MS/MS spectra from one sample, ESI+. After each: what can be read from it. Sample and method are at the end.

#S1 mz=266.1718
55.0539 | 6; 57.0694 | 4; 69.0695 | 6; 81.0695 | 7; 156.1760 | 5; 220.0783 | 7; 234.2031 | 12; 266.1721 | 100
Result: Tentative composition C13H25NNaO3+. This ion alone may not settle the call. tR 12.5 min.

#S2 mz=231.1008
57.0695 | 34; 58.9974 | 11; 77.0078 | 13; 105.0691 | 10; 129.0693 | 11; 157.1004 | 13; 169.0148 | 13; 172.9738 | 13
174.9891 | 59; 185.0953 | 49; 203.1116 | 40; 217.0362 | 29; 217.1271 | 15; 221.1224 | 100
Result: Likely formula C14H14O3 ([M+H]+, ion C14H15O3+). Some main peaks are unassigned, so the spectrum may be mixed. tR 12.6 min.

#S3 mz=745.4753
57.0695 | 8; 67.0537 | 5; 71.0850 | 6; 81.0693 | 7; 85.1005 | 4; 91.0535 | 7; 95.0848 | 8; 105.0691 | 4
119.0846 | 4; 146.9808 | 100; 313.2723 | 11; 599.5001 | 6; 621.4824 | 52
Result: Small ions: 95.0848 C7H11+, 91.0535 C7H7+, 81.0693 C6H9+, 71.0850 C5H11+, 67.0537 C5H7+, 57.0695 C4H9+. Candidate ion formulas, none certain: C41H71NaO8P+ 0.09. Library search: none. tR 12.5 min.

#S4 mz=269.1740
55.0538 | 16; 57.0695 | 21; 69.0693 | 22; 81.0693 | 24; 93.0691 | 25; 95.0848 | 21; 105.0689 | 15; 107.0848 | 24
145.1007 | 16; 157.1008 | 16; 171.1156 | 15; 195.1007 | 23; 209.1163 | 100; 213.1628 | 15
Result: Likely formula C15H24O4 ([M+H]+, ion C15H25O4+). tR 12.6 min.
Peaks:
- 209.1163: C12H17O3+ (loss of C3H8O)
- 195.1007: C11H15O3+ (loss of C4H10O)
- 171.1156: C13H15+ (loss of C2H10O4)
- 157.1008: C12H13+
- 145.1007: C11H13+
- 107.0848: C8H11+
- 105.0689: C8H9+
- 95.0848: C7H11+
- 93.0691: C7H9+
- 81.0693: C6H9+
- 69.0693: C5H9+
- 57.0695: C4H9+
- 55.0538: C4H7+

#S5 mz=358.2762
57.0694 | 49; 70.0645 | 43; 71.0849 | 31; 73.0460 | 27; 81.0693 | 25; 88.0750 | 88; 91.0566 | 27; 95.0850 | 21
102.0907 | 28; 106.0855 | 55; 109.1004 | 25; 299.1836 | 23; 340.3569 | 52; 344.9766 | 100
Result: Small ions: 109.1004 C8H13+, 106.0855 C4H12NO2+, 102.0907 C5H12NO+, 95.0850 C7H11+, 88.0750 C4H10NO+, 81.0693 C6H9+, 71.0849 C5H11+, 70.0645 C4H8N+, 57.0694 C4H9+. Commonly read as 70.0645 (proline immonium), though other structures fit. Formula: undetermined. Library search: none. tR 12.4 min.

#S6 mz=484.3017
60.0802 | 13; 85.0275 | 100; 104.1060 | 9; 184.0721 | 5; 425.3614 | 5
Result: Tentative composition C22H47NO8P+. tR 12.5 min.
Peaks:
- 184.0721: C5H15NO4P+
- 104.1060: C5H14NO+
- 85.0275: C4H5O2+
- 60.0802: C3H10N+

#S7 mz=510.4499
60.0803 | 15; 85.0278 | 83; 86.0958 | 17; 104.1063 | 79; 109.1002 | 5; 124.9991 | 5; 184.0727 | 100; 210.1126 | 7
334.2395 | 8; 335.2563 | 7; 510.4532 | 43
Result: Small ions: 109.1002 C8H13+, 104.1063 C5H14NO+, 86.0958 C5H12N+, 85.0278 C4H5O2+, 60.0803 C3H10N+. Commonly read as 104.1063 (choline), 85.0278 (the acylcarnitine marker), though other structures fit. Formula: undetermined. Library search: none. tR 12.6 min.

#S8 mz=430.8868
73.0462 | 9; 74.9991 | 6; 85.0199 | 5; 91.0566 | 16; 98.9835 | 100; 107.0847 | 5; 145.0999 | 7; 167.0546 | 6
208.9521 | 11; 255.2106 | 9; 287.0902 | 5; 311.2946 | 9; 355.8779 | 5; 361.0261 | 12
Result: Small ions: 145.0999 C11H13+, 107.0847 C8H11+. Formula: undetermined. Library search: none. tR 12.7 min.

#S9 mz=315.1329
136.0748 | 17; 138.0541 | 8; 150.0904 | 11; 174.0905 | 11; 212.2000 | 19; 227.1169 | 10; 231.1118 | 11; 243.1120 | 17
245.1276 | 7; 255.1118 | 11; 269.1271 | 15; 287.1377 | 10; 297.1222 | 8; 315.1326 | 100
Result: Tentative composition C17H19N2O4+. tR 12.5 min.
Peaks:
- 315.1326: C17H19N2O4+ (precursor)
- 297.1222: C17H17N2O3+ (loss of H2O)
- 287.1377: C16H19N2O3+ (loss of CO)
- 269.1271: C16H17N2O2+ (loss of CH2O2)
- 255.1118: C15H15N2O2+ (loss of C2H4O2)
- 245.1276: C14H17N2O2+ (loss of C3H2O2)
- 243.1120: C14H15N2O2+ (loss of C3H4O2)
- 231.1118: C13H15N2O2+ (loss of C4H4O2)
- 227.1169: C14H15N2O+ (loss of C3H4O3)
- 174.0905: C11H12NO+
- 150.0904: C9H12NO+
- 138.0541: C7H8NO2+
- 136.0748: C8H10NO+

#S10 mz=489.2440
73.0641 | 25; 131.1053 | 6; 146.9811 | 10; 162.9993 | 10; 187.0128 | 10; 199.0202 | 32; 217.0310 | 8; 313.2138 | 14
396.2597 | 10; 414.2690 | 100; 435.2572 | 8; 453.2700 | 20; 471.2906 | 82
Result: Composition C25H38NaO8+; not identified further. tR 12.6 min.

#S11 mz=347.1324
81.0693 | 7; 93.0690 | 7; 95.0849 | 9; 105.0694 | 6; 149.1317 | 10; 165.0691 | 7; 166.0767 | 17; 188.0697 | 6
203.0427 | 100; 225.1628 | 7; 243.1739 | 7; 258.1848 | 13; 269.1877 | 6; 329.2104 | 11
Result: Small ions: 149.1317 C11H17+, 105.0694 C8H9+, 95.0849 C7H11+, 93.0690 C7H9+, 81.0693 C6H9+. Formula: undetermined. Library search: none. tR 12.5 min.

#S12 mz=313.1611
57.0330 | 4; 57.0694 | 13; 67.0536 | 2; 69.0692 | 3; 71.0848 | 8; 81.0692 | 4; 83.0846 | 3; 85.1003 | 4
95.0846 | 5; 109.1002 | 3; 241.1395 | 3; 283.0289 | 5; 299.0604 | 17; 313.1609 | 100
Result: Small ions: 109.1002 C8H13+, 95.0846 C7H11+, 85.1003 C6H13+, 83.0846 C6H11+, 81.0692 C6H9+, 71.0848 C5H11+, 69.0692 C5H9+, 67.0536 C5H7+, 57.0694 C4H9+, 57.0330 C3H5O+. Formula: undetermined. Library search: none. tR 12.5 min.

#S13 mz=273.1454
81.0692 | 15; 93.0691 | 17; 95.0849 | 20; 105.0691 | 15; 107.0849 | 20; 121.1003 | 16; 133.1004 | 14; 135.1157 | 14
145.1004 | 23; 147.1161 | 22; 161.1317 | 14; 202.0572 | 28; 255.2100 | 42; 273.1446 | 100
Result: Small ions: 161.1317 C12H17+, 147.1161 C11H15+, 145.1004 C11H13+, 135.1157 C10H15+, 133.1004 C10H13+, 121.1003 C9H13+, 107.0849 C8H11+, 105.0691 C8H9+, 95.0849 C7H11+, 93.0691 C7H9+, 81.0692 C6H9+. Formula: undetermined. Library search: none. tR 12.6 min.

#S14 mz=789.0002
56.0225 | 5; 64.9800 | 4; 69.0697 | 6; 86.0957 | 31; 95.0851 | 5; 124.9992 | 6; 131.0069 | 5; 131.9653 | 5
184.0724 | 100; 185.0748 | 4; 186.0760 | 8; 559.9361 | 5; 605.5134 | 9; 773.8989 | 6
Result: Small ions: 86.0957 C5H12N+, 69.0697 C5H9+. Formula: undetermined. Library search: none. tR 12.6 min.

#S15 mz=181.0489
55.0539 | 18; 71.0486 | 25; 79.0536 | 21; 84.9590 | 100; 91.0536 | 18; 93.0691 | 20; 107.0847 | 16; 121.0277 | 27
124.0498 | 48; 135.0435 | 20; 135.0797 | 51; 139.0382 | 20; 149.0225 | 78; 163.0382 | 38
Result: Likely formula C9H8O4 ([M+H]+, ion C9H9O4+). tR 12.6 min.

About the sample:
Species: Homo sapiens
MS platform: Orbitrap Fusion Lumos
Preparation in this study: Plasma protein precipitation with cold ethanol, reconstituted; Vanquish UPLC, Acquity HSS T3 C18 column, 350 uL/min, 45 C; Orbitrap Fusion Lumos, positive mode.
Material: plasma (NIST SRM 1950)
Extract: cold ethanol protein precipitation
Method: C18 HSS T3, positive mode
Data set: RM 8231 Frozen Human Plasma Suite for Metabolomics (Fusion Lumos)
